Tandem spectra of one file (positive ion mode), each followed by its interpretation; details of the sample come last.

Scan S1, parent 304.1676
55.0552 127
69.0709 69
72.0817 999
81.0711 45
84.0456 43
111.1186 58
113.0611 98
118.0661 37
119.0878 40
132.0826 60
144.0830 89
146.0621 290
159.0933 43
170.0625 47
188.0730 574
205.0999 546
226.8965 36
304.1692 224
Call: Best ion formula, uncertain: C16H22N3O3+. This scan alone may not settle the call. Some main peaks are unassigned, so the spectrum may be mixed. RT = 3.8 min

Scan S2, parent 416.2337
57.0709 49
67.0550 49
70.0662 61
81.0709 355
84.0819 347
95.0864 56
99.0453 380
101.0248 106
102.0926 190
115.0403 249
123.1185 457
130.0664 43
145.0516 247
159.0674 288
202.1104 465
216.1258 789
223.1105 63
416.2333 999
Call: Low-mass fragments fit 67.0550 C5H7+. Formula: undetermined. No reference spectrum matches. RT = 4.0 min

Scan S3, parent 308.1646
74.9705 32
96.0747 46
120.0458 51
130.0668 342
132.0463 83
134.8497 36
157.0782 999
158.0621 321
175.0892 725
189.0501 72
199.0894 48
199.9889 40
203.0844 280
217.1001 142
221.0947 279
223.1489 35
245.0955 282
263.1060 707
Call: Best ion formula, uncertain: C20H22NO2+. Another ion of the same compound would help confirm this. Some main peaks are unassigned, so the spectrum may be mixed. RT = 3.7 min

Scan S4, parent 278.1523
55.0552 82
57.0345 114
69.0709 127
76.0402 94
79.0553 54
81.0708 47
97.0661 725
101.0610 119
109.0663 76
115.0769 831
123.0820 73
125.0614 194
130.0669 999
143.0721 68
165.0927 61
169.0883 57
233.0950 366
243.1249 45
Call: Neutral losses: C2H7N to 233.0950. Low-mass fragments fit 76.0402 C2H6NO2+. Formula: undetermined. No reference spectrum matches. RT = 4.2 min

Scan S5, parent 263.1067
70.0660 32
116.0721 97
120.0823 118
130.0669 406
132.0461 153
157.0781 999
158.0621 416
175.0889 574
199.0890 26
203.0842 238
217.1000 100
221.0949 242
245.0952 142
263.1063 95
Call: Neutral losses: H2O to 245.0952, C2H2O to 221.0949, CH2O2 to 217.1000. Formula: undetermined. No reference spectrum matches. RT = 3.7 min

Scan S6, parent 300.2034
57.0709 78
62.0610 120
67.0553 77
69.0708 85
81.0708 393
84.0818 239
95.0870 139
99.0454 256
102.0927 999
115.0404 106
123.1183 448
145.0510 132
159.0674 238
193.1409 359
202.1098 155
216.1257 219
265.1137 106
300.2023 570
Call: Best ion formula, uncertain: C12H30NO7+. This spectrum alone may not be enough to confirm it. RT = 3.8 min

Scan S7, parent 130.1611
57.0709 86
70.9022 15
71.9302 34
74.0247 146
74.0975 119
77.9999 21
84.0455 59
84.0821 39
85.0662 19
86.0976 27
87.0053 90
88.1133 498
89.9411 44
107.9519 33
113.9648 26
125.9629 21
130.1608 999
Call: Neutral losses: C3H6 to 88.1133, C4H8 to 74.0975. Formula: undetermined. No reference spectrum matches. RT = 4.2 min

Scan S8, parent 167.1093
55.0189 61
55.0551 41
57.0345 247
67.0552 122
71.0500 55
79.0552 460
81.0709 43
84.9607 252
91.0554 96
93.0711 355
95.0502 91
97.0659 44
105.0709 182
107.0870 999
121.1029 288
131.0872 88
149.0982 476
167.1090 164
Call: Neutral losses: H2O to 149.0982, CH2O2 to 121.1029, C2H4O2 to 107.0870. Low-mass fragments fit 71.0500 C4H7O+. Formula: undetermined. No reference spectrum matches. RT = 4.1 min

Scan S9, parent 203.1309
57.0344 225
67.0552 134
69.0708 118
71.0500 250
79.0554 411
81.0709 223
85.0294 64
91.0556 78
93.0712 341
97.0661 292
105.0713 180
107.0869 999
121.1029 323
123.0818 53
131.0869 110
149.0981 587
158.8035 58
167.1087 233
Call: Neutral losses: 2 H2O to 167.1087, 3 H2O to 149.0981. Formula: undetermined. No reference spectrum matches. RT = 4.1 min

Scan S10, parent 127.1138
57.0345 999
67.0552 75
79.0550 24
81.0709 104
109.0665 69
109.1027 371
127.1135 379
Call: Neutral losses: H2O to 109.1027, C2H6O to 81.0709. Formula: undetermined. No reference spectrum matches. RT = 4.4 min

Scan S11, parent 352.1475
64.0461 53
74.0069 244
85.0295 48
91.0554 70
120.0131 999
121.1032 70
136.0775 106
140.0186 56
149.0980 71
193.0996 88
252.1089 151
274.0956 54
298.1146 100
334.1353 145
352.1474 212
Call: Best ion formula, uncertain: C17H20F2N3O3+. This scan alone may not settle the call. RT = 3.8 min.
Peak assignments: m/z 91.0554 C4H8FO+; m/z 121.1032 C6H14FO+; m/z 136.0775 C5H11FNO2+; m/z 149.0980 C7H14FO2+; m/z 298.1146 C17H14F2N3+ loss of 3 H2O; m/z 334.1353 C17H18F2N3O2+ loss of H2O; m/z 352.1474 C17H20F2N3O3+ (precursor)

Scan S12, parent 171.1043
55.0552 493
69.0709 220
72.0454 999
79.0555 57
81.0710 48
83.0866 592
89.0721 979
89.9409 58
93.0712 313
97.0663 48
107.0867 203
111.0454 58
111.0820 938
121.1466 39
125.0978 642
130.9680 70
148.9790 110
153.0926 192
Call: Neutral losses: H2O to 153.0926, CH2O2 to 125.0978, C2H4O2 to 111.0820. Formula: undetermined. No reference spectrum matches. RT = 4.4 min

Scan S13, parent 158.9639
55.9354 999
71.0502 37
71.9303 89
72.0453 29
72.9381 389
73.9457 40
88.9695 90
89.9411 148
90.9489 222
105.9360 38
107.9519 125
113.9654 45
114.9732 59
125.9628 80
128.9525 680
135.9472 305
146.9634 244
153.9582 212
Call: Reads as inorganic or metal-containing ion. RT = 4.3 min

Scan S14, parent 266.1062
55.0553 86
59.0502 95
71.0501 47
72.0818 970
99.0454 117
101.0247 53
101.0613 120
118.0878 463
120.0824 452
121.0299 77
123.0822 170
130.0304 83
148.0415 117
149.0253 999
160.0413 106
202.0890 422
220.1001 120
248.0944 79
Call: Composition C11H16N5OS+; not identified further. This scan alone may not settle the call. Some main peaks are unassigned, so the spectrum may be mixed. RT = 4.3 min

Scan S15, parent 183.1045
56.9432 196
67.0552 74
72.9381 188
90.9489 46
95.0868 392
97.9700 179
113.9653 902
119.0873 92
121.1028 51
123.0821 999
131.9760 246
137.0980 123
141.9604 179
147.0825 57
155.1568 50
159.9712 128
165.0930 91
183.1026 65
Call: Neutral losses: CH2O2 to 137.0980, C2H4O2 to 123.0821. Formula: undetermined. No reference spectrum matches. RT = 4.1 min

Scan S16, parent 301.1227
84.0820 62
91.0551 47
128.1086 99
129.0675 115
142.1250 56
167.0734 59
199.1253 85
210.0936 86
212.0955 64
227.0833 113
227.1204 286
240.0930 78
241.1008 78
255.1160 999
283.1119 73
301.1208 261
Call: Neutral losses: CH2O2 to 255.1160. Candidate ion formulas, none certain: C13H21N2O4S+, score 0.17. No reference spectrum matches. RT = 4.1 min

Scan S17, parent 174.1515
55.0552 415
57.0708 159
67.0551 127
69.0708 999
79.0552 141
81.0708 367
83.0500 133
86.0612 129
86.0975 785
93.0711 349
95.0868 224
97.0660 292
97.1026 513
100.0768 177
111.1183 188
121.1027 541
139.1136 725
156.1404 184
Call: Neutral losses: H2O to 156.1404, H2O + NH3 to 139.1136. Formula: undetermined. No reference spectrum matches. RT = 4.1 min

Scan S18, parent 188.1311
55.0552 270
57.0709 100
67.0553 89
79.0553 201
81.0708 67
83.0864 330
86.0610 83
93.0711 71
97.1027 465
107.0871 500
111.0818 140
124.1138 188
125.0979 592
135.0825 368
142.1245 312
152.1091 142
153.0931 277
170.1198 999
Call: Neutral losses: H2O to 170.1198, H2O + NH3 to 153.0931, CH2O2 to 142.1245, CH2O2 + H2O to 124.1138. Formula: undetermined. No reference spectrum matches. RT = 4.1 min

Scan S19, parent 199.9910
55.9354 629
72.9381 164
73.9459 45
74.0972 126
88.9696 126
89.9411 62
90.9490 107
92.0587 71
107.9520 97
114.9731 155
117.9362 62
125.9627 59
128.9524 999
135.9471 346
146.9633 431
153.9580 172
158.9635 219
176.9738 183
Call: Reads as inorganic or metal-containing ion. RT = 4.3 min

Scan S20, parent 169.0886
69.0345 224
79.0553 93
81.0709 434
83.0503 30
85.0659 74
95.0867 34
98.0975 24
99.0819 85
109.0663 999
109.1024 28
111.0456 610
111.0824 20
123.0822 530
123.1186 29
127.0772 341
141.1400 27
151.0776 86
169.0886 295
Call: Neutral losses: C2H2O to 127.0772, CH2O2 to 123.0822, C2H4O2 to 109.0663. Formula: undetermined. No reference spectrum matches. RT = 4.1 min

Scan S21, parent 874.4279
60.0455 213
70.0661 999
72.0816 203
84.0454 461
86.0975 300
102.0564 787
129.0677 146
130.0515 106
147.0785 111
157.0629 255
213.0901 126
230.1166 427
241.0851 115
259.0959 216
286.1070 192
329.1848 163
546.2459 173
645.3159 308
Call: Low-mass fragments fit 72.0816 C4H10N+. Formula: undetermined. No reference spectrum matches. RT = 3.7 min

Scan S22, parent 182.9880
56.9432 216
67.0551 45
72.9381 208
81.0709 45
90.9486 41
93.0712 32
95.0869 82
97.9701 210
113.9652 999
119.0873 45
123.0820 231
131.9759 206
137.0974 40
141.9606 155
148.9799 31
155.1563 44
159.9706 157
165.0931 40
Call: Reads as inorganic or metal-containing ion. RT = 3.9 min

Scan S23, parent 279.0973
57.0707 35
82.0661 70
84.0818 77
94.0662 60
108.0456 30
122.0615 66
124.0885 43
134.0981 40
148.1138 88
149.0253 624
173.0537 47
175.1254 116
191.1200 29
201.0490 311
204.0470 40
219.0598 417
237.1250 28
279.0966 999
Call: Best ion formula, uncertain: C13H15N2O5+. This spectrum alone may not be enough to confirm it. RT = 3.9 min

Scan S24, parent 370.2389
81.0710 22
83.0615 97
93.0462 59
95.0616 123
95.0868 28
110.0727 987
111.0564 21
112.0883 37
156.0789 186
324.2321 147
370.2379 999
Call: Neutral losses: CH2O2 to 324.2321. Candidate ion formulas, none certain: C23H32NO3+, score 0.75. The first would be C23H31NO3 as [M+H]+. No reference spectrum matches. RT = 3.8 min

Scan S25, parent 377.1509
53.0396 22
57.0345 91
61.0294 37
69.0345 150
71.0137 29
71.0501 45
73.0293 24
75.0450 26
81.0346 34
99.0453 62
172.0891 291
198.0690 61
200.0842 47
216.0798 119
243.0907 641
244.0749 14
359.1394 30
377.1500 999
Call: Candidate ion formulas, none certain: C19H22FN2O5+, score 0.61. The first would be C19H21FN2O5 as [M+H]+. If C19H22FN2O5+: fragments: 359.1394 C19H20FN2O4+, 243.0907 C17H11N2+, 216.0798 C16H10N+, 81.0346 C2H6FO2+, 71.0501 C4H7O+, 71.0137 C3H3O2+. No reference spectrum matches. RT = 3.8 min

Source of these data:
Organism or sample type: Mus musculus
Mass spectrometer: Q Exactive
Study: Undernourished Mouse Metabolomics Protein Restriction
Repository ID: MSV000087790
